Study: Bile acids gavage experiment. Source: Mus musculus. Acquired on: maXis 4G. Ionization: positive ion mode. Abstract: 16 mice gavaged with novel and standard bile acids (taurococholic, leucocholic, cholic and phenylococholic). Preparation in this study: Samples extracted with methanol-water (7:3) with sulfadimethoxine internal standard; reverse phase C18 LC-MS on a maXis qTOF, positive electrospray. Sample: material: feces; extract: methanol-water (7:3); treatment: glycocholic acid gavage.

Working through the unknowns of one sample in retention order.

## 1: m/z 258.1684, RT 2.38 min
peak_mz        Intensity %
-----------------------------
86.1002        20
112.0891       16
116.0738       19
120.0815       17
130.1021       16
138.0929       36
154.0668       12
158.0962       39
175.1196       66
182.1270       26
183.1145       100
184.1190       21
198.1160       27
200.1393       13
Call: Tentative composition C13H24NO4+. The call may need more than this one scan. Much of the strong signal is not assigned to this ion.

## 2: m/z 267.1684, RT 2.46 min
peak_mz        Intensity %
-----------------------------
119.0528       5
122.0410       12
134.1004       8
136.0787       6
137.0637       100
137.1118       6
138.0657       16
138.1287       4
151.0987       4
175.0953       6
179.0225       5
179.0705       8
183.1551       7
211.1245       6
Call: Tentative composition C14H23N2O3+. Much of the strong signal is not assigned to this ion.

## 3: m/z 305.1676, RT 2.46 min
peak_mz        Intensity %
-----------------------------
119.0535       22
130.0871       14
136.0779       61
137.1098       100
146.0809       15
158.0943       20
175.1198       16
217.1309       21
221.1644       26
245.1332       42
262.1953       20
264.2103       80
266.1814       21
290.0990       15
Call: Unknown.

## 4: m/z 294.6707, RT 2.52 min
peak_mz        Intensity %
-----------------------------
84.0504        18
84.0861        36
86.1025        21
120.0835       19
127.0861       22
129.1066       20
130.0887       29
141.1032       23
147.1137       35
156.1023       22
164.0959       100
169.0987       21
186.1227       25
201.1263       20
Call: No confident match or formula.

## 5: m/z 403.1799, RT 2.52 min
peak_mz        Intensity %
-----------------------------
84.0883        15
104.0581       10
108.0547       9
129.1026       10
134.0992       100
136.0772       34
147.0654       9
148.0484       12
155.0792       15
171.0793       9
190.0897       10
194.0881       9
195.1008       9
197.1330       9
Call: Small ions: 136.0772 C8H10NO+. Possible markers: 136.0772 (tyrosine immonium).

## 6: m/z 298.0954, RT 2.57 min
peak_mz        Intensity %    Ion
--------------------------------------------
107.0529       9              C4H11OS+
107.0656       12
108.0721       9
110.0745       16
116.0741       9
120.0866       13
129.1073       6
136.0651       100
146.0566       7              C4H8N3O3+
164.0951       39             C9H12N2O+•
165.0990       9
177.0816       7              C5H13N4OS+
209.0868       6              C9H13N4S+ (C2H3NO3 lost)
211.9604       6
Call: Tentatively 5'-methylthioadenosine, CSCC1OC(n2cnc3c(N)ncnc32)C(O)C1O or a related isomer (C11H15N5O3S, [M+H]+). Likely class: 5'-deoxyribonucleosides.
Chance of each structure for C11H15N5O3S [M+H]+: 5'-methylthioadenosine, CSCC1OC(n2cnc3c(N)ncnc32)C(O)C1O, p=35%; CSC1C(O)C(CO)OC1n1cnc2c(N)ncnc21, p=7%; CC1(n2cnc3c(N)ncnc32)OC(CO)C(O)C1S, p=5%; other, p=53%

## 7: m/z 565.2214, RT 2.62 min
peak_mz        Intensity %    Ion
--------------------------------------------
134.0988       100            C6H13FNO+
135.0998       8
136.0783       11             C5H11FNO2+
138.0600       10
151.1315       9
175.1194       11             C6H15N4O2+
185.0927       11             C8H13N2O3+
195.1176       12
197.1304       81             C7H18FN2O3+
198.1311       13
203.0993       16
223.1088       15             C11H15N2O3+
309.0867       8
385.1631       9
Call: Tentatively CNC(Cc1ccccc1)C(=O)N1CCCC1C(=O)NC(Cc1c[nH]c2ccccc12)C(=O)C(F)(F)C(F)(F)F or a related isomer (C28H29F5N4O3, [M+H]+). This scan alone may not settle the call.
Chance of each structure for C28H29F5N4O3 [M+H]+: CNC(Cc1ccccc1)C(=O)N1CCCC1C(=O)NC(Cc1c[nH]c2ccccc12)C(=O)C(F)(F)C(F)(F)F, p=64%; other, p=36%

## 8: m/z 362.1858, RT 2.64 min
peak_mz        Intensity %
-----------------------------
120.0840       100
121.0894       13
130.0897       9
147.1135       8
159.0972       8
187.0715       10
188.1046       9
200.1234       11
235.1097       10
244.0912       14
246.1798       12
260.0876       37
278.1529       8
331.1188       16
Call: Tentative composition C22H24N3O2+. Much of the strong signal is not assigned to this ion.

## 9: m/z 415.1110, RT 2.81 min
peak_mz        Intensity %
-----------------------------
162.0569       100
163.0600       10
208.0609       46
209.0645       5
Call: The ion is C20H19N2O8+. This ion alone may not settle the call. Much of the strong signal is not assigned to this ion.

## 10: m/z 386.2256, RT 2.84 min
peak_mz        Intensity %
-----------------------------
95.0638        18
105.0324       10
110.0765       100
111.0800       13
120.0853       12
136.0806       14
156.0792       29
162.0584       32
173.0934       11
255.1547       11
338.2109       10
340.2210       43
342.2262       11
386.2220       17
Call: Mass differences fit CH2O2 to 340.2210.

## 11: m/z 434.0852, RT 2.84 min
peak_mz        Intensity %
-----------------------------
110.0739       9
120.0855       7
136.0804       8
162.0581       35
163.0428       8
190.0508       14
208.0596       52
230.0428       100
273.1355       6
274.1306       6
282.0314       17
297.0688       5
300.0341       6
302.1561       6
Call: Ranked ion formulas (unconfirmed): C18H21NNaO8S+ 0.29.

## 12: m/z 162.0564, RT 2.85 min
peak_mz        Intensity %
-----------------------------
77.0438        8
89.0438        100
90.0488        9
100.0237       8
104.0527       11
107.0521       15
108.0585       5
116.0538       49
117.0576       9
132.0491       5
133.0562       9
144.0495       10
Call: Tentative composition C6H12NO2S+. Possibly formed in the source. Much of the strong signal is not assigned to this ion.

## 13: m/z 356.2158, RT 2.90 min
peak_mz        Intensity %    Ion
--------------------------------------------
110.0756       30
111.0612       5
112.0939       12
147.1142       10             C6H15N2O2+
156.0799       20             C11H10N+
162.0592       6
175.1205       7
182.1293       9              C9H16N3O+
183.1145       7              C9H15N2O2+
196.1410       9
227.0896       6              C9H13N3O4+•
310.2118       39             C16H28N3O3+ (CH2O2 lost)
354.1469       6
356.2167       100            C17H30N3O5+ (precursor)
Call: Tentative composition C17H30N3O5+.
Chance of each structure for C17H29N3O5 [M+H]+: N(alpha)-acetyl-N(tele)-(1,4-dihydroxynonan-3-yl)-histidine, CCCCCC(O)C(CCO)n1cnc(CC(NC(C)=O)C(=O)O)c1, p=7%; COC(CCCCCCCC(=O)NC(Cc1cnc[nH]1)C(=O)O)OC (in silico), p=4%; other, p=89%

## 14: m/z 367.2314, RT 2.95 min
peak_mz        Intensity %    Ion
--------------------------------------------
84.0897        6
110.0752       9
120.0858       11
130.0683       6
130.0891       13
136.0795       6
137.0742       22
162.0554       8              C9H8NO2+
179.1189       100            C10H15N2O+
180.1190       10
262.1907       15             C15H24N3O+
304.2007       7              C17H26N3O2+ (CH5NO2 lost)
350.2068       14             C18H28N3O4+ (NH3 lost)
367.2334       6              C18H31N4O4+ (precursor)
Call: Ion C18H31N4O4+, likely [M+H]+ of C18H30N4O4; structure open.

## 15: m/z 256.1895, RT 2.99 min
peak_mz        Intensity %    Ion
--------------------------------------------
93.0694        10             C7H9+
94.0694        14
108.0844       27
109.0927       20
110.0749       9
110.0974       10             C7H12N+
120.0846       13
122.1006       17
190.1619       18
220.1696       100            C14H22NO+ (2 H2O lost)
221.1751       17
238.1801       61             C14H24NO2+ (H2O lost)
239.1858       14
256.1903       52             C14H26NO3+ (precursor)
Call: Ion C14H26NO3+, likely [M+H]+ of C14H25NO3; structure open.

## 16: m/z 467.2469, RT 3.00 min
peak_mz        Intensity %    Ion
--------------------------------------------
86.1010        14
96.0862        15
110.0746       18
113.1135       13
130.0909       18
136.0766       20             C8H10NO+
142.0895       24
147.1135       12             C6H15N2O2+
155.1201       59
168.0788       30             C9H12O3+•
196.0719       29             C8H10N3O3+
201.1241       100            C9H17N2O3+
202.1260       13
467.2458       24             C22H35N4O7+ (precursor)
Call: Tentative composition C22H35N4O7+.

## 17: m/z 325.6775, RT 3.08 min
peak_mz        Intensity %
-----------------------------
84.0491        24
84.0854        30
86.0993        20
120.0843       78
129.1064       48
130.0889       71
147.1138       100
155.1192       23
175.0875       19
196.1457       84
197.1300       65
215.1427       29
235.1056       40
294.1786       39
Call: Unassigned.

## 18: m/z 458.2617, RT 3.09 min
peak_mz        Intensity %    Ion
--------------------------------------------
107.0528       16
147.0454       89             C9H7O2+
149.0582       16             C7H7N3O+•
155.1209       34
176.1073       33             C11H14NO+
183.1491       14             C10H19N2O+
204.1030       19             C12H14NO2+
206.1187       100            C12H16NO2+
207.1200       16
277.1927       30             C16H25N2O2+
294.2159       25
303.1677       37
320.1919       15
440.2563       17             C25H34N3O4+ (H2O lost)
Call: Ion C25H36N3O5+, likely [M+H]+ of C25H35N3O5; structure open. Likely class: Phenols. This scan alone may not settle the call.

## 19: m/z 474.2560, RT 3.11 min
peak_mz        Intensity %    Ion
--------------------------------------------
110.0741       5
123.0488       14
165.0552       10             C9H9O3+
185.1649       8              C10H21N2O+
221.1269       20
222.1117       100            C12H16NO3+
223.1142       11
231.0662       8              C13H11O4+
236.1256       6              C8H18N3O5+
239.1439       5              C17H19O+
292.2036       5              C16H26N3O2+
293.1857       13             C16H25N2O3+
310.2110       7
474.2571       15             C25H36N3O6+ (precursor)
Call: Tentatively NCCCN(CCCCNC(=O)CCc1ccc(O)c(O)c1)C(=O)CCc1ccc(O)c(O)c1 or a related isomer (C25H35N3O6, [M+H]+). Likely class: Phenols.
Chance of each structure for C25H35N3O6 [M+H]+: Di-dihydrocaffeoyl spermidine, O=C(CCc1ccc(O)c(O)c1)NCCCCNCCCNC(=O)CCc1ccc(O)c(O)c1, p=25%; NCCCCN(CCCNC(=O)CCc1ccc(O)c(O)c1)C(=O)CCc1ccc(O)c(O)c1, p=20%; NCCCN(CCCCNC(=O)CCc1ccc(O)c(O)c1)C(=O)CCc1ccc(O)c(O)c1, p=17%; other, p=38%

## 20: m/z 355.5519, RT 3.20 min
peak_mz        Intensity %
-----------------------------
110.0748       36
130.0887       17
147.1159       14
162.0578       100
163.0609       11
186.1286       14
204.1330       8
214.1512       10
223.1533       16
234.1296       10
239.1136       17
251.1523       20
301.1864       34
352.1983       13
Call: Unknown.

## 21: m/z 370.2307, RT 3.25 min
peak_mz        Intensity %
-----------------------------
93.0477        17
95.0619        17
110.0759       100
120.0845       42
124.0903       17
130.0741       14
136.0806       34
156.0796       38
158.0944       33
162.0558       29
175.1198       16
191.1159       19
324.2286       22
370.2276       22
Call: Tentative composition C18H32N3O5+. This scan alone may not settle the call. Much of the strong signal is not assigned to this ion.

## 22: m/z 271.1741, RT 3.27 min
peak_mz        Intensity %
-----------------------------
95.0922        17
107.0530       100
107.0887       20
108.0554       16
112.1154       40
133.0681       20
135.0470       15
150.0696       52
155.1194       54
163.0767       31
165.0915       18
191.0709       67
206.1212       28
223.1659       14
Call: No annotation.

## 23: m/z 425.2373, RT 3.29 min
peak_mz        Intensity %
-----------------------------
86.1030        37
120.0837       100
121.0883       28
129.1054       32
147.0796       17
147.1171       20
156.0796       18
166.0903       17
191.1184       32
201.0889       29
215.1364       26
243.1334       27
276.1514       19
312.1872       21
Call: Small ions: 147.1171 C11H15+.

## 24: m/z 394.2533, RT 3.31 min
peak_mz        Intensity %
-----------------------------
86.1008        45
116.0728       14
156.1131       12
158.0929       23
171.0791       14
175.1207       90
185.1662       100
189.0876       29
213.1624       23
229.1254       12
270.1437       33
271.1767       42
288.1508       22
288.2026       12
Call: Not annotated.

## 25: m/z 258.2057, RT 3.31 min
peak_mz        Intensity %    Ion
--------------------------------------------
81.0773        10
91.0568        6
95.0882        10
105.0740       17
121.1034       15
130.0676       8
131.0862       12             C10H11+
135.0792       10
170.0619       7
222.1857       100            C14H24NO+ (2 H2O lost)
223.1891       16
240.1950       73             C14H26NO2+ (H2O lost)
241.1978       14
258.2033       10
Call: Ion C14H28NO3+, likely [M+H]+ of C14H27NO3; structure open.

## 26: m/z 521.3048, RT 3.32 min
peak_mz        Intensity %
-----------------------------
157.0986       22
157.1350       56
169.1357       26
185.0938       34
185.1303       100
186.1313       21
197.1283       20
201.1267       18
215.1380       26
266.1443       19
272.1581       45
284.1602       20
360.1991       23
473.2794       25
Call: Small ions: 157.1350 C8H17N2O+.

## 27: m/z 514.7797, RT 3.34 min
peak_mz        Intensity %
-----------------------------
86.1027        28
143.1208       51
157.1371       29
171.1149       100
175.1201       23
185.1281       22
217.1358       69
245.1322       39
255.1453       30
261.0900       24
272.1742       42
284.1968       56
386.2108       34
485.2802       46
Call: No confident match or formula.

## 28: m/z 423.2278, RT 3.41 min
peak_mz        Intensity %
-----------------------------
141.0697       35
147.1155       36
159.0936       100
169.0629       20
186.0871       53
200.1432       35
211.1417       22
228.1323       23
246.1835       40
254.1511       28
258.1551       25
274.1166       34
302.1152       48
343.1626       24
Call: Small ions: 141.0697 C11H9+.

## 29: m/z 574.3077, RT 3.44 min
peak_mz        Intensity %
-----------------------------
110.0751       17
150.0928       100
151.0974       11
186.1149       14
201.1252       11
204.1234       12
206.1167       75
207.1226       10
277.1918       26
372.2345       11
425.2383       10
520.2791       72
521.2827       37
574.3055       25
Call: Mass differences fit 3 H2O to 520.2791. Small ions: 150.0928 C9H12NO+.
